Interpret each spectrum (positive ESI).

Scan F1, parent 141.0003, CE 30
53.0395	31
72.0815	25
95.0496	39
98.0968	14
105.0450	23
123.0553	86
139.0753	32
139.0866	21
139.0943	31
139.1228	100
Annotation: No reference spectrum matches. Formula: undetermined. By mass alone: 53.0395 C4H5+. The spectrum may be mixed. tR 13.3 min.

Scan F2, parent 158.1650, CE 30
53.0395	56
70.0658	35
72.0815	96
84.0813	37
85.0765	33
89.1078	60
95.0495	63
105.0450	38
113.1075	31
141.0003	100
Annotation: Ion formula C8H20N3+; adduct and structure open. (p = 0.92) The spectrum may be mixed. tR 13.7 min.
Fragment ions: 113.1075 C6H13N2+ loss of C2H7N | 89.1078 C4H13N2+ loss of C4H7N | 85.0765 C4H9N2+ loss of C4H11N | 84.0813 C5H10N+ loss of C3H10N2 | 72.0815 C4H10N+ loss of C4H10N2 | 70.0658 C4H8N+ loss of C4H12N2 | 53.0395 C4H5+

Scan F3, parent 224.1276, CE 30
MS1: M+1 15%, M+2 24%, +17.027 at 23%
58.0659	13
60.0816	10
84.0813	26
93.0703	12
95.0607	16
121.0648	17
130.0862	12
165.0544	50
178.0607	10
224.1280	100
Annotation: Ion formula C12H18NO3+; adduct and structure open. A better scan would help confirm this. (p = 0.97). tR 15.6 min.
Fragment ions: 224.1280 precursor | 165.0544 C9H9O3+ loss of C3H9N | 130.0862 C6H12NO2+ loss of C6H6O | 121.0648 C8H9O+ | 93.0703 C7H9+ | 84.0813 C5H10N+ | 60.0816 C3H10N+ | 58.0659 C3H8N+

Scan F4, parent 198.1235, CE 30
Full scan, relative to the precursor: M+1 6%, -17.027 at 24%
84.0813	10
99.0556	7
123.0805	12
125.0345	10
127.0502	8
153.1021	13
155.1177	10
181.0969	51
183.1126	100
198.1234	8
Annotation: Tentative composition C9H16N3O2+. tR 14.6 min.

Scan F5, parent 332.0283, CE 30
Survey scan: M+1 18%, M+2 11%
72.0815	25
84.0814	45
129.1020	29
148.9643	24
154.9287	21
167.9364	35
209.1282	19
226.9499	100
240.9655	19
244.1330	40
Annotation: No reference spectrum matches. Formula: undetermined. Losses from the precursor: C3H9NO2 to 240.9655. By mass alone: 84.0814 C5H10N+, 72.0815 C4H10N+. Commonly read as 84.0814 (lysine or pipecolate immonium), though other structures fit. tR 13.1 min.

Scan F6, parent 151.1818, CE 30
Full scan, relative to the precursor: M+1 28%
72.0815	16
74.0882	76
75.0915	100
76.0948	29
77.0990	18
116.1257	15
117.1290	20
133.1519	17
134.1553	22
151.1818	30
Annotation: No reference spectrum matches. Formula: undetermined. Losses from the precursor: NH3 to 134.1553. tR 13.9 min.

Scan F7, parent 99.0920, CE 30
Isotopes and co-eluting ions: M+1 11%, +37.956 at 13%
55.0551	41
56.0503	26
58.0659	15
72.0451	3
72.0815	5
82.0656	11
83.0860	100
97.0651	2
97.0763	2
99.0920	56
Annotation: Ion C5H11N2+, likely [M+H]+ of C5H10N2; structure open. tR 13.8 min.

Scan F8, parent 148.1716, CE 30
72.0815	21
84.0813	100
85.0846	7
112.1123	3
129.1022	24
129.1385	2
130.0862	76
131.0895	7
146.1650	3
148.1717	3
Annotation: Ion formula C7H20N3+; adduct and structure open. The selected precursor is its M+2 isotope peak. The spectrum may be mixed. tR 14.3 min.

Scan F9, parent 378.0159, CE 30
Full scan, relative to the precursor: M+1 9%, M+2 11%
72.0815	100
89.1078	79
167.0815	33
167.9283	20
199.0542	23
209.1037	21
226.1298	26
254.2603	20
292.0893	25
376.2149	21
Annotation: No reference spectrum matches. Formula: undetermined. By mass alone: 89.1078 C4H13N2+, 72.0815 C4H10N+. tR 13.1 min.

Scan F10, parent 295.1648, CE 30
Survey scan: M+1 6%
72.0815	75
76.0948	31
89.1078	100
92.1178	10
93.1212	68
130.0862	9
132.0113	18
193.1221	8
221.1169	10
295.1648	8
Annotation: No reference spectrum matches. Formula: undetermined. By mass alone: 89.1078 C4H13N2+, 72.0815 C4H10N+. tR 14.8 min.

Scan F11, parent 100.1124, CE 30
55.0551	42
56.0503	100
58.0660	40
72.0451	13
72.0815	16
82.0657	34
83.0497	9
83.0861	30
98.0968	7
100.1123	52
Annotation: Ion C6H14N+, likely [M+H]+ of C6H13N; structure open. (p = 0.88) The spectrum may be mixed. tR 13.3 min.
Ranked candidates for C6H13N [M+H]+: 7% Hexamethyleneimine, C1CCCNCC1 | 4% 4-Methylpiperidine, CC1CCNCC1 | 89% other
Fragment ions: 100.1123 precursor | 83.0861 C6H11+ loss of NH3 | 72.0815 C4H10N+ loss of C2H4 | 58.0660 C3H8N+ loss of C3H6 | 56.0503 C3H6N+ loss of C3H8 | 55.0551 C4H7+ loss of C2H7N

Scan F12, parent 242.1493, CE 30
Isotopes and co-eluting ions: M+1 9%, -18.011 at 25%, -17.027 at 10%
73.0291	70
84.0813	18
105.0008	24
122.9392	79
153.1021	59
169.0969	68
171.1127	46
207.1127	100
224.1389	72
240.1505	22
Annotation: Tentative composition C11H20N3O3+. (p = 0.60). tR 13.1 min.
Fragment ions: 224.1389 C11H18N3O2+ loss of H2O | 207.1127 C11H15N2O2+ loss of H2O + NH3 | 171.1127 C8H15N2O2+ loss of C3H5NO | 169.0969 C8H13N2O2+ loss of C3H7NO | 153.1021 C8H13N2O+ loss of C3H7NO2 | 84.0813 C5H10N+ | 73.0291 C3H5O2+

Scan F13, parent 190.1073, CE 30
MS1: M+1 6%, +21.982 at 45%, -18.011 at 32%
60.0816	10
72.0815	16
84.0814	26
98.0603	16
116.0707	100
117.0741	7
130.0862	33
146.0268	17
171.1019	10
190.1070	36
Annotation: Ion formula C8H16NO4+; adduct and structure open. A better scan would help confirm this. (p = 0.98). tR 15.3 min.
Fragment ions: 190.1070 precursor | 130.0862 C6H12NO2+ loss of C2H4O2 | 116.0707 C5H10NO2+ loss of C3H6O2 | 98.0603 C5H8NO+ loss of C3H8O3 | 84.0814 C5H10N+ | 72.0815 C4H10N+ | 60.0816 C3H10N+

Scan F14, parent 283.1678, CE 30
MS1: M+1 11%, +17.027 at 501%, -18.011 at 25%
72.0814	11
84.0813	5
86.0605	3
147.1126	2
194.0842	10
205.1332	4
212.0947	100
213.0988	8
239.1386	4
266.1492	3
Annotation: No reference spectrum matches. Formula: undetermined. By mass alone: 84.0813 C5H10N+, 72.0814 C4H10N+. tR 14.5 min.

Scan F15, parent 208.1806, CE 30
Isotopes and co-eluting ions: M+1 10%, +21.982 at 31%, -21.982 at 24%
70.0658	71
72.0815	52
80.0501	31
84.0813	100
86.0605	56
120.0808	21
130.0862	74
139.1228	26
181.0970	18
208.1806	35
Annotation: Tentative composition C12H22N3+. The call may need more than this one scan. (p = 0.83). tR 15.0 min.
Fragment ions: 208.1806 precursor | 139.1228 C8H15N2+ loss of C4H7N | 120.0808 C8H10N+ loss of C4H12N2 | 84.0813 C5H10N+ | 80.0501 C5H6N+ | 72.0815 C4H10N+ | 70.0658 C4H8N+

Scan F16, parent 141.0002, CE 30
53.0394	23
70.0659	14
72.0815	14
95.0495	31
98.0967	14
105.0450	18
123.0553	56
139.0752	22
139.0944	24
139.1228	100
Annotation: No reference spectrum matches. Formula: undetermined. By mass alone: 53.0394 C4H5+. The spectrum may be mixed. tR 15.5 min.

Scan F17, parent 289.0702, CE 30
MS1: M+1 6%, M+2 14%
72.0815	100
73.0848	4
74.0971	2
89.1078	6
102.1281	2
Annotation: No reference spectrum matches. Formula: undetermined. By mass alone: 89.1078 C4H13N2+, 72.0815 C4H10N+. tR 14.6 min.

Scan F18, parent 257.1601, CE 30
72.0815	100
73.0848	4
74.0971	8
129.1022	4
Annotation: Ion C11H21N4O3+, likely [M+H]+ of C11H20N4O3; structure open. (p = 0.76) The spectrum may be mixed. tR 14.7 min.
Fragment ions: 129.1022 C6H13N2O+ | 74.0971 C4H12N+ | 72.0815 C4H10N+

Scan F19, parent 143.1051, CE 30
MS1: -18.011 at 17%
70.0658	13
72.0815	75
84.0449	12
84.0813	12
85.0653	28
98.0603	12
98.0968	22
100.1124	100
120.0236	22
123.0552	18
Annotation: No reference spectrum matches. Formula: undetermined. By mass alone: 98.0968 C6H12N+, 85.0653 C5H9O+, 84.0813 C5H10N+, 84.0449 C4H6NO+, 72.0815 C4H10N+, 70.0658 C4H8N+. tR 15.1 min.

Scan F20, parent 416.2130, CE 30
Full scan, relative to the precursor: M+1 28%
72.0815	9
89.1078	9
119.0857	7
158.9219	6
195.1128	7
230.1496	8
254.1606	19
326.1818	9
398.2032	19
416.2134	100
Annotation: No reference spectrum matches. Formula candidates: C17H30N5O7+ 0.39. Losses from the precursor: H2O to 398.2032, C6H10O5 to 254.1606. By mass alone: 119.0857 C9H11+, 89.1078 C4H13N2+, 72.0815 C4H10N+. tR 15.0 min.

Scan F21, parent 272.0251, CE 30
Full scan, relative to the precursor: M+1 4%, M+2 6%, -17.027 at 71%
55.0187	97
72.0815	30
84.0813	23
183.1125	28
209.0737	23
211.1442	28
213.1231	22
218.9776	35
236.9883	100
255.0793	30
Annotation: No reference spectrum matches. Formula candidates: C10H11ClN3O2S+ 0.36. Losses from the precursor: H2O + NH3 to 236.9883. By mass alone: 55.0187 C3H3O+. tR 13.3 min.

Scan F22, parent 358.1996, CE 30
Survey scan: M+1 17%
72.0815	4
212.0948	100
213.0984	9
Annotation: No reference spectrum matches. Formula: undetermined. tR 14.3 min.

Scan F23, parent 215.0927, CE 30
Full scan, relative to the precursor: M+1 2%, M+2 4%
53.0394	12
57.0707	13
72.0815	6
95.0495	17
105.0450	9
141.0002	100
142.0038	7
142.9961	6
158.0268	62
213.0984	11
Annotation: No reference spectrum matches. Formula: undetermined. Losses from the precursor: C6H10O5 to 53.0394. By mass alone: 105.0450 C6H5N2+, 95.0495 C6H7O+, 72.0815 C4H10N+, 57.0707 C4H9+, 53.0394 C4H5+. tR 15.1 min.

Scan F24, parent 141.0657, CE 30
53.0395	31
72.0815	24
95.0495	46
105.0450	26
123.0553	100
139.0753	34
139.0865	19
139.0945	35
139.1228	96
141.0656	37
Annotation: Ion C6H9N2O2+, likely [M+H]+ of C6H8N2O2; structure open. The spectrum may be mixed. tR 13.9 min.

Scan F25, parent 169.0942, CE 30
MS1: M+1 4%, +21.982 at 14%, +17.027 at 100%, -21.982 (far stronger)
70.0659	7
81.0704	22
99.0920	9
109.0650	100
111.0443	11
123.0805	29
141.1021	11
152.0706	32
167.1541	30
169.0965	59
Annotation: Tentative composition C6H14N2NaO2+. Another ion of the same compound would help confirm this. Some main peaks are unassigned, so the spectrum may be mixed. tR 14.3 min.

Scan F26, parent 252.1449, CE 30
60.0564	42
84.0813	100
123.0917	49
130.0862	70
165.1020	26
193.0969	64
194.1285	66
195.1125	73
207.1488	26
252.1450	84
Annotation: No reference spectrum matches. Formula candidates: C11H18N5O2+ 0.79. Top candidate: [M+H]+ of C11H17N5O2. Assuming C11H18N5O2+: fragments: 195.1125 C10H15N2O2+, 194.1285 C10H16N3O+, 193.0969 C10H13N2O2+, 165.1020 C9H13N2O+, 130.0862 C6H12NO2+, 123.0917 C7H11N2+, 84.0813 C5H10N+. The spectrum may be mixed. tR 13.6 min.

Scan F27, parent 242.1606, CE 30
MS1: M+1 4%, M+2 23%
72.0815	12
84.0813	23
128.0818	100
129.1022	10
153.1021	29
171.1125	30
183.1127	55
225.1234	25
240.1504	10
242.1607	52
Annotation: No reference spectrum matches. Formula candidates: C10H20N5O2+ 0.33. By mass alone: 128.0818 C5H10N3O+. tR 14.0 min.

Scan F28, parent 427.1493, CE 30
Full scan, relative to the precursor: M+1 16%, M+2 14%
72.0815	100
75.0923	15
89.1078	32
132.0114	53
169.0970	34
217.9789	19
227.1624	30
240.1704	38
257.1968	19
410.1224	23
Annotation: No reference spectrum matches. Formula candidates: C14H27N4O9S+ 0.35. Losses from the precursor: NH3 to 410.1224. By mass alone: 89.1078 C4H13N2+, 75.0923 C3H11N2+, 72.0815 C4H10N+. tR 13.3 min.

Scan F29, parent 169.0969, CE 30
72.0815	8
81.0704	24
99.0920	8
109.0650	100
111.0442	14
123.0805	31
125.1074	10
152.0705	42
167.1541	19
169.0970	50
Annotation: Ion C8H13N2O2+, likely [M+H]+ of C8H12N2O2; structure open. (p = 0.83) The spectrum may be mixed. tR 13.5 min.
Fragment ions: 169.0970 precursor | 152.0705 C8H10NO2+ loss of NH3 | 125.1074 C7H13N2+ loss of CO2 | 111.0442 C6H7O2+ loss of C2H6N2 | 109.0650 C7H9O+ loss of CH4N2O | 99.0920 C5H11N2+ loss of C3H2O2 | 81.0704 C6H9+ loss of C2H4N2O2 | 72.0815 C4H10N+ loss of C4H3NO2

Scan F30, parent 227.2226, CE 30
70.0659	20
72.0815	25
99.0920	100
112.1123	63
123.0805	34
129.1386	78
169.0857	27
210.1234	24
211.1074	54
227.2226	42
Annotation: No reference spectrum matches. Formula candidates: C12H27N4+ 0.19. By mass alone: 129.1386 C7H17N2+, 112.1123 C7H14N+, 99.0920 C5H11N2+, 72.0815 C4H10N+, 70.0659 C4H8N+. Commonly read as 70.0659 (proline immonium), though other structures fit. The spectrum may be mixed. tR 14.3 min.

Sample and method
Species: Mus musculus gut microbiota
MS platform: Thermo Q Exactive Orbitrap
Study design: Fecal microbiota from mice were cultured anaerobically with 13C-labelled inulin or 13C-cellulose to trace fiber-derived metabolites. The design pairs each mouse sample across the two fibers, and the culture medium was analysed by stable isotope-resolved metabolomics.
Sample metadata: material: culture medium of fecal microbiota; time: 24 h; method: HILIC positive mode; treatment: 13C-cellulose; dose: 4 g/L
Dataset: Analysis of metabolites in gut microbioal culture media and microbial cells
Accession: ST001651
